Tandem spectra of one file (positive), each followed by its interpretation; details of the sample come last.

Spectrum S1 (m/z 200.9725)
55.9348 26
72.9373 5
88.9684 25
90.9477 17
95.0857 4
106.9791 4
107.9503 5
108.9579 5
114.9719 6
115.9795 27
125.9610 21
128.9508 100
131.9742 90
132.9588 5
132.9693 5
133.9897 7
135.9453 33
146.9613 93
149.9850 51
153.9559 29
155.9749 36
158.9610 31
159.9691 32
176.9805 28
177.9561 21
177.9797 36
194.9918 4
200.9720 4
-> Probably not a sample metabolite as such: iron adduct ion, FeC5H7NO4+. This scan alone may not settle the call. It comes off at 1.5 min.

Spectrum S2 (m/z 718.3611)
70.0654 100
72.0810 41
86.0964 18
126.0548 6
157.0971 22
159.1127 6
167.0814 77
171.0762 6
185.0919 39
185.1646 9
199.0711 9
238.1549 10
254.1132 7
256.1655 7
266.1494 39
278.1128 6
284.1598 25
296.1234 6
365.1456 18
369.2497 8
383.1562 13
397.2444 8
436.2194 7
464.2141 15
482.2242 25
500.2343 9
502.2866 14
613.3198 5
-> Likely formula C30H51N7O13 ([M+H]+, ion C30H52N7O13+). It comes off at 2.2 min.
Peaks: 613.3198 C27H45N6O10+; 296.1234 C13H18N3O5+; 284.1598 C13H22N3O4+; 278.1128 C13H16N3O4+; 266.1494 C13H20N3O3+; 256.1655 C12H22N3O3+; 254.1132 C11H16N3O4+; 238.1549 C12H20N3O2+; 199.0711 C8H11N2O4+; 185.1646 C10H21N2O+; 185.0919 C8H13N2O3+; 171.0762 C7H11N2O3+; 167.0814 C8H11N2O2+; 159.1127 C7H15N2O2+; 157.0971 C7H13N2O2+; 126.0548 C6H8NO2+; 86.0964 C5H12N+; 72.0810 C4H10N+; 70.0654 C4H8N+

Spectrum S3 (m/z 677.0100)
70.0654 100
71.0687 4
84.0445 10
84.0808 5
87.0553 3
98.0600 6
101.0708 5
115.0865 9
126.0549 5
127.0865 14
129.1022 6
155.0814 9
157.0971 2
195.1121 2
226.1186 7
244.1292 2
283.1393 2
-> By mass alone: 155.0814 C7H11N2O2+, 129.1022 C6H13N2O+, 126.0549 C6H8NO2+, 115.0865 C5H11N2O+, 98.0600 C5H8NO+, 84.0808 C5H10N+, 84.0445 C4H6NO+, 70.0654 C4H8N+. It comes off at 2.4 min.

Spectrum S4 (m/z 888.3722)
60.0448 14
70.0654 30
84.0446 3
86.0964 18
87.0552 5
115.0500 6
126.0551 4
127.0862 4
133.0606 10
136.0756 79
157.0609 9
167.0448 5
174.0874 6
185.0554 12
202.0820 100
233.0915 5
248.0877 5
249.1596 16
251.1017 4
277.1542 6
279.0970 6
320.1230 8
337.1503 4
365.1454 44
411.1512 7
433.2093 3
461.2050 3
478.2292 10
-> Likely formula C39H53N9O15 ([M+H]+, ion C39H54N9O15+). It comes off at 2.5 min.
Peaks: 279.0970 C13H15N2O5+; 277.1542 C15H21N2O3+; 251.1017 C12H15N2O4+; 249.1596 C14H21N2O2+; 248.0877 C8H14N3O6+; 233.0915 C12H13N2O3+; 202.0820 C7H12N3O4+; 185.0554 C7H9N2O4+; 174.0874 C6H12N3O3+; 167.0448 C7H7N2O3+; 157.0609 C6H9N2O3+; 136.0756 C8H10NO+; 133.0606 C4H9N2O3+; 115.0500 C4H7N2O2+; 87.0552 C3H7N2O+; 86.0964 C5H12N+; 70.0654 C4H8N+; 60.0448 C2H6NO+

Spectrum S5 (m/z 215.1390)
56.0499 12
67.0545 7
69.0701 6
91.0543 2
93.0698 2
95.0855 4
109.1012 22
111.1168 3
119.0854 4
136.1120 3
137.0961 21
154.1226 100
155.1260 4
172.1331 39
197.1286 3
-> Likely Dethiobiotin, CC1NC(=O)NC1CCCCCC(=O)O (C10H18N2O3, [M+H]+). It comes off at 2.6 min.
Candidates for C10H18N2O3 [M+H]+, with the chance of each: Dethiobiotin, CC1NC(=O)NC1CCCCCC(=O)O, p=0.78; other, p=0.22
Peaks: 172.1331 C9H18NO2+ (HNCO lost); 154.1226 C9H16NO+ (CH3NO2 lost); 137.0961 C9H13O+ (CH6N2O2 lost); 119.0854 C9H11+ (CH8N2O3 lost); 109.1012 C8H13+; 69.0701 C5H9+; 67.0545 C5H7+; 56.0499 C3H6N+

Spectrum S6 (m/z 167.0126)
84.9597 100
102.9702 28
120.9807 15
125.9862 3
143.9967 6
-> Likely inorganic or metal-containing ion. It comes off at 2.8 min.

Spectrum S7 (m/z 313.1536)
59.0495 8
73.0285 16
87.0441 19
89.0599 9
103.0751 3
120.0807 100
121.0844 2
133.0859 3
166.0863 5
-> Likely Phe-Phe, NC(Cc1ccccc1)C(=O)NC(Cc1ccccc1)C(=O)O or a close isomer (C18H20N2O3, [M+H]+). It comes off at 2.9 min.
Candidates for C18H20N2O3 [M+H]+, with the chance of each: Phe-Phe, NC(Cc1ccccc1)C(=O)NC(Cc1ccccc1)C(=O)O, p=0.87; other, p=0.13
Peaks: 166.0863 C9H12NO2+; 120.0807 C8H10N+; 87.0441 C4H7O2+; 73.0285 C3H5O2+; 59.0495 C3H7O+

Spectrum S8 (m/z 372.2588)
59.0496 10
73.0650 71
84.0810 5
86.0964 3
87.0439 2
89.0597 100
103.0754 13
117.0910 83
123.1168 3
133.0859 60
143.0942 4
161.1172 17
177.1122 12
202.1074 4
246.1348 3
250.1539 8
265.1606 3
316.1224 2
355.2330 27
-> Likely CCOCCOCCOCCOCCOCCOCCOCCO (C16H34O8, [M+NH4]+). Class: Organooxygen compounds. It comes off at 2.9 min.
Candidates for C16H34O8 [M+NH4]+, with the chance of each: CCOCCOCCOCCOCCOCCOCCOCCO, p=0.72; other, p=0.28
Peaks: 355.2330 C16H35O8+ (NH3 lost); 177.1122 C8H17O4+; 161.1172 C8H17O3+ (*CCOCCOCCOCC); 133.0859 C6H13O3+; 117.0910 C6H13O2+ (*CCOCCOCC); 103.0754 C5H11O2+ (*COCCOCC); 89.0597 C4H9O2+; 73.0650 C4H9O+ (*CCOCC); 59.0496 C3H7O+

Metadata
Species: Homo sapiens
MS platform: Q Exactive
Preparation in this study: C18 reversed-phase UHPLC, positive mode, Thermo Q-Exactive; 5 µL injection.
Sample metadata: method: C18 reversed-phase, positive mode, Q Exactive; time: 19:00
Title: SEED - - part 1 Jan 2018
